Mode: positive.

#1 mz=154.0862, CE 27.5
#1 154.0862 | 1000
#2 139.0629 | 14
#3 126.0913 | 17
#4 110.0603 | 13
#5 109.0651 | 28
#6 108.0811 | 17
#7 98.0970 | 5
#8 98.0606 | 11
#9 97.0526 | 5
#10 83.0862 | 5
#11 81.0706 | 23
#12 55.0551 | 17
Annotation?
Likely formula C8H11NO2 ([M+H]+, ion C8H12NO2+).
Annotated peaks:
154.0862 C8H12NO2+ precursor
139.0629 C7H9NO2+•
126.0913 C7H12NO+
110.0603 C6H8NO+
109.0651 C7H9O+
108.0811 C7H10N+
98.0970 C6H12N+
98.0606 C5H8NO+
83.0862 C6H11+
81.0706 C6H9+
55.0551 C4H7+

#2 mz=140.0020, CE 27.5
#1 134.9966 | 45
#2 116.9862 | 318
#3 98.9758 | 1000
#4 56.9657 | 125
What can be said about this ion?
Reads as inorganic or metal-containing ion.

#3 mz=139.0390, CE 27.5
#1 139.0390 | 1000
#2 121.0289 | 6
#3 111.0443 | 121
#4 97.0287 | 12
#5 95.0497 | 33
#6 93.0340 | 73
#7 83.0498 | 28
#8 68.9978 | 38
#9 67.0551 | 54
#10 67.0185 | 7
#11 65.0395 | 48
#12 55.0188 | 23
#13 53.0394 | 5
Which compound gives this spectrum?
Likely formula C7H6O3 ([M+H]+, ion C7H7O3+).
Ranked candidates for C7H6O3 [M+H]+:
3,6-dihydroxycyclohepta-2,4,6-trien-1-one, O=c1cc(O)ccc(O)c1: 14%
6-methyl-4-oxopyran-2-carbaldehyde, Cc1cc(=O)cc(C=O)o1: 10%
2-ethenyl-3-hydroxypyran-4-one, C=Cc1occc(=O)c1O: 6%
3-ethenyl-4-hydroxypyran-2-one, C=Cc1c(O)ccoc1=O: 4%
none of these: 66%
Annotated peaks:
139.0390 C7H7O3+ precursor
121.0289 C7H5O2+
111.0443 C6H7O2+
97.0287 C5H5O2+
95.0497 C6H7O+
93.0340 C6H5O+
83.0498 C5H7O+
68.9978 C3HO2+
67.0551 C5H7+
67.0185 C4H3O+
65.0395 C5H5+
55.0188 C3H3O+
53.0394 C4H5+

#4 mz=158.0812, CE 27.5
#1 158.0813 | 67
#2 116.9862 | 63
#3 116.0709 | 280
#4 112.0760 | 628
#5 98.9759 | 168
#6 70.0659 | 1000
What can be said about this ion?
[M+H]+ of C7H11NO3, probably N-acetylproline, CC(=O)N1CCCC1C(=O)O. Class: Carboxylic acids and derivatives.
Ranked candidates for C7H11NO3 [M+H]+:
N-acetylproline, CC(=O)N1CCCC1C(=O)O: 81%
none of these: 19%
Annotated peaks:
158.0813 C7H12NO3+ precursor
116.0709 C5H10NO2+
112.0760 C6H10NO+
70.0659 C4H8N+ pyrrolinium (proline/pyrrolidine immonium)

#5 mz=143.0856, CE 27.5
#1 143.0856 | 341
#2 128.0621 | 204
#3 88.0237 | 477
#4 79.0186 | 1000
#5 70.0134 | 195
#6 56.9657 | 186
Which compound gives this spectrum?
Best ion formula, uncertain: C11H11+. The call may need more than this one scan. Some main peaks are unassigned, so the spectrum may be mixed.

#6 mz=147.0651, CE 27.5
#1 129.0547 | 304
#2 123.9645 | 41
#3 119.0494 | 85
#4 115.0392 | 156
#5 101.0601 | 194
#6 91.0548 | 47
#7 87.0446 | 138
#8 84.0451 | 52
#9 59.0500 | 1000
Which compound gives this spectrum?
Best ion formula, uncertain: C6H11O4+. The call may need more than this one scan.
Ranked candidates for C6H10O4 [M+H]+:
adipic acid, O=C(O)CCCCC(=O)O: 52%
none of these: 48%
Annotated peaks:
129.0547 C6H9O3+
115.0392 C5H7O3+
101.0601 C5H9O2+
87.0446 C4H7O2+
59.0500 C3H7O+

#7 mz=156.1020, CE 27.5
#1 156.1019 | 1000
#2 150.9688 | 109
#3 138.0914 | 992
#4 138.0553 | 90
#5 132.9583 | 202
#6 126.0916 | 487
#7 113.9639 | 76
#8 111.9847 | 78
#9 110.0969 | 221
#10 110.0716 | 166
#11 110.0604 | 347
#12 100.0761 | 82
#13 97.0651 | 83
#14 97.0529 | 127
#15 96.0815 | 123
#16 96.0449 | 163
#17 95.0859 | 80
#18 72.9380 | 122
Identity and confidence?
Likely formula C8H13NO2 ([M+H]+, ion C8H14NO2+).
Annotated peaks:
156.1019 C8H14NO2+ precursor
138.0914 C8H12NO+
126.0916 C7H12NO+
110.0969 C7H12N+
110.0604 C6H8NO+
100.0761 C5H10NO+
97.0651 C6H9O+
96.0815 C6H10N+
96.0449 C5H6NO+
95.0859 C7H11+

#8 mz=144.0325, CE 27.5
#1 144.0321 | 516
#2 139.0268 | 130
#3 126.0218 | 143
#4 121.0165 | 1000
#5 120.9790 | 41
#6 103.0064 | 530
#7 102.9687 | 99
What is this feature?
Probably not a sample metabolite as such: calcium adduct ion, CaC4H10NO2+.

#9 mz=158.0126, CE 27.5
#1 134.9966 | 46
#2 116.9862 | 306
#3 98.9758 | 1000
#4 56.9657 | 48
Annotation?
Probably not a sample metabolite as such: calcium adduct ion, CaC4H8NO3+.

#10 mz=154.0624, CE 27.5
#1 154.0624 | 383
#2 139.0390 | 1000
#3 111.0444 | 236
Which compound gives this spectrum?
By mass alone: 139.0390 C7H7O3+, 111.0444 C6H7O2+. Ranked ion formulas (unconfirmed): C4H13NO3P+ (78% of fragment height). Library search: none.

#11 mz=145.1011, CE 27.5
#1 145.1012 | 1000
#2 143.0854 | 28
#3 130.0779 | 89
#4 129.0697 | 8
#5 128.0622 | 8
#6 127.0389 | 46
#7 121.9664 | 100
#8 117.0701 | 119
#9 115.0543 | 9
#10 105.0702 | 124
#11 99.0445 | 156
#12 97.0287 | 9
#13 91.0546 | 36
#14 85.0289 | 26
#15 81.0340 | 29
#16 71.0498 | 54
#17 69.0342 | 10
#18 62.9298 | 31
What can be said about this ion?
Best ion formula, uncertain: C11H13+. The call may need more than this one scan.

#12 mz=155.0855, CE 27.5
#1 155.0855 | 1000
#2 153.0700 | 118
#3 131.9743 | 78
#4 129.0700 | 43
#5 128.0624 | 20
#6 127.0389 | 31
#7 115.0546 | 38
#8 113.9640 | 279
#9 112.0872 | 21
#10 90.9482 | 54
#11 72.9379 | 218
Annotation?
Best ion formula, uncertain: C12H11+. The call may need more than this one scan.

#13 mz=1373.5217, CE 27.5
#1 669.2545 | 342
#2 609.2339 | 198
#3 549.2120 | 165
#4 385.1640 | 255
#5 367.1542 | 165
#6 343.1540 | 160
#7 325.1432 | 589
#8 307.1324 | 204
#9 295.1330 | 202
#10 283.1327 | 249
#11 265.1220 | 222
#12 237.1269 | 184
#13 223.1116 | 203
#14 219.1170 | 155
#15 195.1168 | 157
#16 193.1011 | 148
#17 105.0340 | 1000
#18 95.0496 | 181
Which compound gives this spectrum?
By mass alone: 95.0496 C6H7O+. Formula: undetermined. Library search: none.

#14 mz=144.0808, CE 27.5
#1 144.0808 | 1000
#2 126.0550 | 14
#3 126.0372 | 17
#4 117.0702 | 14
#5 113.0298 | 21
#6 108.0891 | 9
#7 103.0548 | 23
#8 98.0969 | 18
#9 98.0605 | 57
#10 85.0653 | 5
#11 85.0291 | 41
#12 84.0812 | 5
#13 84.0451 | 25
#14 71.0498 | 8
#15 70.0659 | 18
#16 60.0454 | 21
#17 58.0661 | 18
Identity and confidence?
Best ion formula, uncertain: C10H10N+.

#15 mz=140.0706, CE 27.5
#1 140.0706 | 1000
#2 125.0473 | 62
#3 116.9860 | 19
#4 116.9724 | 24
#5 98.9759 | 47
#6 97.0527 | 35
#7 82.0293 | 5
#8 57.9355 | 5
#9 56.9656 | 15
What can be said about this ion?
Likely formula C7H9NO2 ([M+H]+, ion C7H10NO2+).

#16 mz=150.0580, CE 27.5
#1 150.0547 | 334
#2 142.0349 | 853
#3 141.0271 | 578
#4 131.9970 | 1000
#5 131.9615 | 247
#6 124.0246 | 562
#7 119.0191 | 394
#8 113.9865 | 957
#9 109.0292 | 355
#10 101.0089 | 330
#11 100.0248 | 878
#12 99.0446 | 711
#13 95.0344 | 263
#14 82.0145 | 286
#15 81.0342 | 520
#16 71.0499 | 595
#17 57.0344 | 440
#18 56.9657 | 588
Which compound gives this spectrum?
Formula: undetermined. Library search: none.

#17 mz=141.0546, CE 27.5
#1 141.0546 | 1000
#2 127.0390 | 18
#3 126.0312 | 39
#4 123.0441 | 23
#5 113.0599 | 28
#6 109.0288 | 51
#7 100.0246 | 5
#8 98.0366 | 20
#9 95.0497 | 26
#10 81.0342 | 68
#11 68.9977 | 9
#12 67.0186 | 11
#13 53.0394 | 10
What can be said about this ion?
[M+H]+ of C7H8O3; best candidate, uncertain: 5-Methoxyresorcinol, COc1cc(O)cc(O)c1.
Ranked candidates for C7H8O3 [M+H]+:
5-Methoxyresorcinol, COc1cc(O)cc(O)c1: 69%
none of these: 31%
Annotated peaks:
141.0546 C7H9O3+ precursor
127.0390 C6H7O3+
126.0312 C6H6O3+•
123.0441 C7H7O2+
113.0599 C6H9O2+
109.0288 C6H5O2+
95.0497 C6H7O+
81.0342 C5H5O+
68.9977 C3HO2+
67.0186 C4H3O+
53.0394 C4H5+

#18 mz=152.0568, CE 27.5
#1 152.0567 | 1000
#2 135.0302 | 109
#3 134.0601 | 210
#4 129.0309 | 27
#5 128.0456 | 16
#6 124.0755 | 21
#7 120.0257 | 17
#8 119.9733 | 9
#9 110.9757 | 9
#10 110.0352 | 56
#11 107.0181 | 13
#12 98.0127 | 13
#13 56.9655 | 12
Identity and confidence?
The ion is C5H6N5O+.

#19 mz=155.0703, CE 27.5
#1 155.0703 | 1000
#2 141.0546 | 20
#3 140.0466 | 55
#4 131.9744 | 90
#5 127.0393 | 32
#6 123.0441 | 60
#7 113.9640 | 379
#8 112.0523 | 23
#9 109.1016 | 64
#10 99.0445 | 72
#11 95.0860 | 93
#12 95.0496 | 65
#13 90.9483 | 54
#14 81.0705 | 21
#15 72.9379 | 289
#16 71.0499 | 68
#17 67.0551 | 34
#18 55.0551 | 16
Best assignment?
Likely formula C8H10O3 ([M+H]+, ion C8H11O3+).

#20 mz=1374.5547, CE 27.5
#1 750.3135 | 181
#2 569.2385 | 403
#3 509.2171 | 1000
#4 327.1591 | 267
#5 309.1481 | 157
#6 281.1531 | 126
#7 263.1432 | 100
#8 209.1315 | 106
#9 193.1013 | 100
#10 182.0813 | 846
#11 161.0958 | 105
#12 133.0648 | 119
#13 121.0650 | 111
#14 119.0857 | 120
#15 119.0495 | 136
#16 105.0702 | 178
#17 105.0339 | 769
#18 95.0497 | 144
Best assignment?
By mass alone: 161.0958 C11H13O+, 121.0650 C8H9O+, 119.0857 C9H11+, 105.0702 C8H9+, 95.0497 C6H7O+. Formula: undetermined. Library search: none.

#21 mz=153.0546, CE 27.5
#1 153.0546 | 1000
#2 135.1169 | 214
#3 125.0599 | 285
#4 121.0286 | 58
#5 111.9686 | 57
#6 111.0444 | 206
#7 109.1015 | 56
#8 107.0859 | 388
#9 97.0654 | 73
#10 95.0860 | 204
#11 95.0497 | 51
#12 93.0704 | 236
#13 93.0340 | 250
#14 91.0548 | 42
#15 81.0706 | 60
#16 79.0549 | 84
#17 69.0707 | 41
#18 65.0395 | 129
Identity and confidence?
The ion is C8H9O3+.
Annotated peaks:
153.0546 C8H9O3+ precursor
125.0599 C7H9O2+
121.0286 C7H5O2+
111.0444 C6H7O2+
97.0654 C6H9O+
95.0497 C6H7O+
93.0340 C6H5O+
91.0548 C7H7+
81.0706 C6H9+
79.0549 C6H7+
69.0707 C5H9+
65.0395 C5H5+

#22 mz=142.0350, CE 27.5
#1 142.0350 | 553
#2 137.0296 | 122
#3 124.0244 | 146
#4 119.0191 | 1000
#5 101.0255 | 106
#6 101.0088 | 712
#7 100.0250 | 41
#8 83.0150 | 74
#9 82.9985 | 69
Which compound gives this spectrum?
Probably not a sample metabolite as such: magnesium adduct ion, MgC4H8NO3+.

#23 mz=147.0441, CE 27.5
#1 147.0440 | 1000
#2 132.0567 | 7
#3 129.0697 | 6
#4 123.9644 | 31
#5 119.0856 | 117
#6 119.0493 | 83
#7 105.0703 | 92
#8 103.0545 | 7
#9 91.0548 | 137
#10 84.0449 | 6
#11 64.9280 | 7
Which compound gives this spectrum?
The ion is C9H7O2+.

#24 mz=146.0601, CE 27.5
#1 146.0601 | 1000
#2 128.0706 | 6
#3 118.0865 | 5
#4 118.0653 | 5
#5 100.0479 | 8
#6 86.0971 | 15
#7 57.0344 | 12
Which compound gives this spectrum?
Best ion formula, uncertain: C9H8NO+.

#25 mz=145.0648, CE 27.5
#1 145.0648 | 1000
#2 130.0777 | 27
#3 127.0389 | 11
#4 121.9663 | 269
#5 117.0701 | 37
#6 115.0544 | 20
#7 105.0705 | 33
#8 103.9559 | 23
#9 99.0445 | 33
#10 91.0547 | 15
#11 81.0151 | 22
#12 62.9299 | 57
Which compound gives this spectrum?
The ion is C10H9O+.

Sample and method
Species named by the depositors: Taxus wallichiana var. chinensis
Mass spectrometer: Q Exactive
Dataset: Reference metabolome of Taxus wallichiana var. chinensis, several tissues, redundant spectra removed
